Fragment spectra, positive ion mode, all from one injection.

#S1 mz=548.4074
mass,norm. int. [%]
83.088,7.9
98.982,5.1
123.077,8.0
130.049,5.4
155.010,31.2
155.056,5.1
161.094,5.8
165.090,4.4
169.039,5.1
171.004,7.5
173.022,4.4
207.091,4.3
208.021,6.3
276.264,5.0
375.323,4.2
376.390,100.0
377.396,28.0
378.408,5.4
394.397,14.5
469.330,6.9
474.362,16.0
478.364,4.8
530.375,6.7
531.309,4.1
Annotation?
Best ion formula, uncertain: C29H59NO6P+. This scan alone may not settle the call. Eluted at 9.6 min.

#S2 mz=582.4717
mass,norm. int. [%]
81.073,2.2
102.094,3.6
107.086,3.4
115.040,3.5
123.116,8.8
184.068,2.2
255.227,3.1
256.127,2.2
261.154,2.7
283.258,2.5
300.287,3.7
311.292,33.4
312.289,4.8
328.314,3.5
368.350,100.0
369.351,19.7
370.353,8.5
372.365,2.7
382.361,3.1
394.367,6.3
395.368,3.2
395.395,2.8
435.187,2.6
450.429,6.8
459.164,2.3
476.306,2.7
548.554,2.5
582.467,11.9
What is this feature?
Composition C34H64NO6+; not identified further. This scan alone may not settle the call. Eluted at 9.7 min.

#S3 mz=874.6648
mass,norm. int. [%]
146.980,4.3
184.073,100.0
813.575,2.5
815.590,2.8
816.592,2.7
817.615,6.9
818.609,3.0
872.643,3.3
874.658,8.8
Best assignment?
A weak lead: PC O-44:7, C52H92NO7P, [M+H]+. This scan alone may not settle the call. (p = 0.69). Eluted at 10.0 min.

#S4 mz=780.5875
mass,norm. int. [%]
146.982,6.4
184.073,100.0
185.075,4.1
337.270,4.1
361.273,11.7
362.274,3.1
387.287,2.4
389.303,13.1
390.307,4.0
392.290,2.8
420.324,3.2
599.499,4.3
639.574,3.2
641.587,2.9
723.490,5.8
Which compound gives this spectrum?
Best ion formula, uncertain: C45H83NO7P+. Eluted at 10.1 min.
Peak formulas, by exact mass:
  389.303 C25H41O3+
  361.273 C23H37O3+

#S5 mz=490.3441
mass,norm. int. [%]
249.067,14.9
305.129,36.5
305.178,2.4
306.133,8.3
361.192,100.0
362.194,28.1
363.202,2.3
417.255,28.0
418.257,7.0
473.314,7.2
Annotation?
Best ion formula, uncertain: C29H49NO3P+. (p = 0.52). Eluted at 9.8 min.
Chance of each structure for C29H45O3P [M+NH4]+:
  24% CC(C)(C)c1ccc(OP(C)(=O)Oc2ccc(C(C)(C)C)cc2C(C)(C)C)c(C(C)(C)C)c1
  7% bis(2,4-ditert-butylphenyl) methyl phosphite, COP(Oc1ccc(C(C)(C)C)cc1C(C)(C)C)Oc1ccc(C(C)(C)C)cc1C(C)(C)C
  69% other
Peak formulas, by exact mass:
  417.255 C25H38O3P+ loss of C4H11N
  361.192 C21H30O3P+
  305.129 C17H22O3P+
  249.067 C13H14O3P+

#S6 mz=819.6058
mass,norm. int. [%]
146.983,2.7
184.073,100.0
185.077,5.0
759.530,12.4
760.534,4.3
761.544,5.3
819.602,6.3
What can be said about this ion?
Probably PC O-40:7, C48H84NO7P, as [M+H]+. The selected precursor is its M+1 isotope peak. (p = 0.89). Eluted at 10.3 min.

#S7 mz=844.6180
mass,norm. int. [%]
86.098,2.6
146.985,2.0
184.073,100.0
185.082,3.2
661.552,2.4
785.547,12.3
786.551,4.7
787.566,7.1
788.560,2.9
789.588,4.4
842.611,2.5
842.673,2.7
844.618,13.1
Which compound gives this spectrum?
Best ion formula, uncertain: C48H88NNaO7P+. (p = 0.52). Eluted at 10.2 min.

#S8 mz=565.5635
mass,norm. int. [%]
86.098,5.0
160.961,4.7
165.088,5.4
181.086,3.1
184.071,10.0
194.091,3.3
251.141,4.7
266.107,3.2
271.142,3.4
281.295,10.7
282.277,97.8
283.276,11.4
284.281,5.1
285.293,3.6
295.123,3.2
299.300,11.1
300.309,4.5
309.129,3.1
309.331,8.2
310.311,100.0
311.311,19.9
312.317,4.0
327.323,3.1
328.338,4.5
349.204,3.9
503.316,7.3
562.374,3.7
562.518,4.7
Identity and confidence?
Composition C36H73N2O2+; not identified further. This scan alone may not settle the call. Eluted at 10.5 min.

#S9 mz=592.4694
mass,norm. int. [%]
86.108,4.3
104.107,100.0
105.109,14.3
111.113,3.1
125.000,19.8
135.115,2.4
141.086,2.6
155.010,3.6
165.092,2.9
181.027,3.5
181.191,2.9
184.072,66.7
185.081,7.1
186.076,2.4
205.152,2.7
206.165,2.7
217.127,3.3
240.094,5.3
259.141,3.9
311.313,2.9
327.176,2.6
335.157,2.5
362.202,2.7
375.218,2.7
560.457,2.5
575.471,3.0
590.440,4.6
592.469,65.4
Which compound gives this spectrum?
Probably LPC O-24:1, C32H66NO6P, as [M+H]+. (p = 0.88). Eluted at 9.9 min.
Peak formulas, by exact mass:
  592.469 C32H67NO6P+ (precursor)
  125.000 C2H6O4P+
  104.107 C5H14NO+

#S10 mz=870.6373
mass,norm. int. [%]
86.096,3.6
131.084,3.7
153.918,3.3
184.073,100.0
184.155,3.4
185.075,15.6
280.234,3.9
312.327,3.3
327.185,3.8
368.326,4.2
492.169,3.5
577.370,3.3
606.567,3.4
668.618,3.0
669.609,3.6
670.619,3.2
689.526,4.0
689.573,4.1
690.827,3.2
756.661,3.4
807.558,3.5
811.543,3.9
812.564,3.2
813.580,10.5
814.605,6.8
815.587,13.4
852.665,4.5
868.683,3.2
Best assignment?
A weak lead: PC 44:7, C52H90NO8P, [M+H-H2O]+. This scan alone may not settle the call. (p = 0.66). Eluted at 10.1 min.

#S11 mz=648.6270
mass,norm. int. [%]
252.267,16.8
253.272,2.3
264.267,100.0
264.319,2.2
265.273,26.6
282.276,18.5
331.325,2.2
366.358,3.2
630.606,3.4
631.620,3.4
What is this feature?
A weak lead: Cer 42:2;O2, C42H81NO3, [M+H]+. This scan alone may not settle the call. (p = 0.69). Eluted at 9.9 min.
Peak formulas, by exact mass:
  264.267 C18H34N+
  252.267 C17H34N+

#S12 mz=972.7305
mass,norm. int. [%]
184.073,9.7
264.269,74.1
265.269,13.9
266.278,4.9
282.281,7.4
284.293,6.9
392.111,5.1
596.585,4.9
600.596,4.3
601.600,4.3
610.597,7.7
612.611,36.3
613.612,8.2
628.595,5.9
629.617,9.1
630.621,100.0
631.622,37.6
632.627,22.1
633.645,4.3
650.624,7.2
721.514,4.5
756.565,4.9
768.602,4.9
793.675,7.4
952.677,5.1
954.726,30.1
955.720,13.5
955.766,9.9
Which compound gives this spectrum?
Composition C54H102NO13+; not identified further. This scan alone may not settle the call. Eluted at 9.6 min.

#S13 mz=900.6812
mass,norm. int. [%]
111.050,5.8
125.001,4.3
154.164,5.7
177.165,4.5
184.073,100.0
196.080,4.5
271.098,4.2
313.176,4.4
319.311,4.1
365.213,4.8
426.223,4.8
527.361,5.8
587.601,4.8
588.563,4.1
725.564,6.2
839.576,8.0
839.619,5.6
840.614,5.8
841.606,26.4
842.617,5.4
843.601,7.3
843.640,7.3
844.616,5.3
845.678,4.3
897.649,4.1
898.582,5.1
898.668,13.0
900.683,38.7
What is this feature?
Best ion formula, uncertain: C54H95NO7P+. (p = 0.74). Eluted at 10.4 min.
Peak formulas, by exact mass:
  900.683 C54H95NO7P+ (precursor)
  845.678 C52H94O6P+ loss of C2HNO
  725.564 C46H78O4P+
  313.176 C13H30O6P+

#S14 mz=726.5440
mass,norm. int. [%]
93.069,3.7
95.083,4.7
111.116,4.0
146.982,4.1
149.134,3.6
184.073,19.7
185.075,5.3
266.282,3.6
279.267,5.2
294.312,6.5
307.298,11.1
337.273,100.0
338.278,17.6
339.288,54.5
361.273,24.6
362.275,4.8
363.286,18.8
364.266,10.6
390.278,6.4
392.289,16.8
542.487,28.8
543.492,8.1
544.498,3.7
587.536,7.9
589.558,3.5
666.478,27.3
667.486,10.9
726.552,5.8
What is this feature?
Likely formula C41H76NO7P ([M+H]+, ion C41H77NO7P+). Class: Glycerophospholipids. This scan alone may not settle the call. (p = 0.92). Eluted at 9.7 min.
Peak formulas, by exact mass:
  390.278 C27H36NO+
  361.273 C23H37O3+
  339.288 C21H39O3+
  337.273 C21H37O3+
  307.298 C21H39O+
  279.267 C19H35O+
  111.116 C8H15+

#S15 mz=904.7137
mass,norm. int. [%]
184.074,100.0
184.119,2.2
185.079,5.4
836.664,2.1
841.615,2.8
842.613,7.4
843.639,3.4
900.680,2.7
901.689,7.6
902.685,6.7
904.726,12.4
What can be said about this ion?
Probably PC O-46:6, C54H98NO7P, as [M+H]+. This scan alone may not settle the call. (p = 0.76). Eluted at 10.4 min.

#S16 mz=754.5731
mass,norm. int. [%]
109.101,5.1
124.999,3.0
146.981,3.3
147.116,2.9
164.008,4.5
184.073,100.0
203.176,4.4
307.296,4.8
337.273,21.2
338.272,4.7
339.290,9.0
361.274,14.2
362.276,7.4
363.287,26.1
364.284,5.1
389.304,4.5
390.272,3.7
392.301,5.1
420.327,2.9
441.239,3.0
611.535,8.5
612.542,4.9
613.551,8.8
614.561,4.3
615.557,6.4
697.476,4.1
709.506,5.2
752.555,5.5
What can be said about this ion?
Best ion formula, uncertain: C43H81NO7P+. Class: Glycerophospholipids. (p = 0.72). Eluted at 10.2 min.
Peak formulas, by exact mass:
  614.561 C37H77NO3P+
  389.304 C25H41O3+
  364.284 C22H38NO3+
  361.274 C23H37O3+
  339.290 C21H39O3+
  337.273 C21H37O3+
  109.101 C8H13+

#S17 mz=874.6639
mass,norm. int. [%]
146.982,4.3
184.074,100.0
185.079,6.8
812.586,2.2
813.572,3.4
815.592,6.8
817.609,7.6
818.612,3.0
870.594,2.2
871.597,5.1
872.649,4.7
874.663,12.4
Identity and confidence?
Probably PC O-44:7, C52H92NO7P, as [M+H]+. This scan alone may not settle the call. (p = 0.75). Eluted at 10.5 min.
Peak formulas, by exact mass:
  874.663 C52H93NO7P+ (precursor)
  817.609 C49H86O7P+ loss of C3H7N
  815.592 C49H84O7P+ loss of C3H9N

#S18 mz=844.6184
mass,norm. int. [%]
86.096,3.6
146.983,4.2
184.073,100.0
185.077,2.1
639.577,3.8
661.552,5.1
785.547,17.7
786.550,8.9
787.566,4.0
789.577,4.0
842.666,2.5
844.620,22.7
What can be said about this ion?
Best ion formula, uncertain: C48H88NNaO7P+. (p = 0.52). Eluted at 9.7 min.
Peak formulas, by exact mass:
  844.620 C48H88NNaO7P+ (precursor)
  146.983 C4H4O4P+

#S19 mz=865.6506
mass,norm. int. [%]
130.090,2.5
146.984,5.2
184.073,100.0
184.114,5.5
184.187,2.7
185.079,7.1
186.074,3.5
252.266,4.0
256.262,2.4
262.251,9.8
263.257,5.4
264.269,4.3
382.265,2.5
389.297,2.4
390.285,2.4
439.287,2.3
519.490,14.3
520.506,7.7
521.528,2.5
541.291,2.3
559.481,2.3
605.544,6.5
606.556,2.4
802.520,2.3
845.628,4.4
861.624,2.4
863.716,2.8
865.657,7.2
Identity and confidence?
Probably PC 42:5, C50H90NO8P, as [M+H]+. The selected precursor is its M+1 isotope peak. (p = 0.73). Eluted at 10.1 min.

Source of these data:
Source: Homo sapiens
Instrument: maXis
Preparation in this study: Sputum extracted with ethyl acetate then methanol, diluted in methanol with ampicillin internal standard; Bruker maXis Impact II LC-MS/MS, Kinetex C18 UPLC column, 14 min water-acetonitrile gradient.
Extract: ethyl acetate and methanol
Method: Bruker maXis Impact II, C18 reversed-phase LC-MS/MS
Material: sputum
Clinical group: cystic fibrosis
Project: Longitudinal CF Sputum Samples
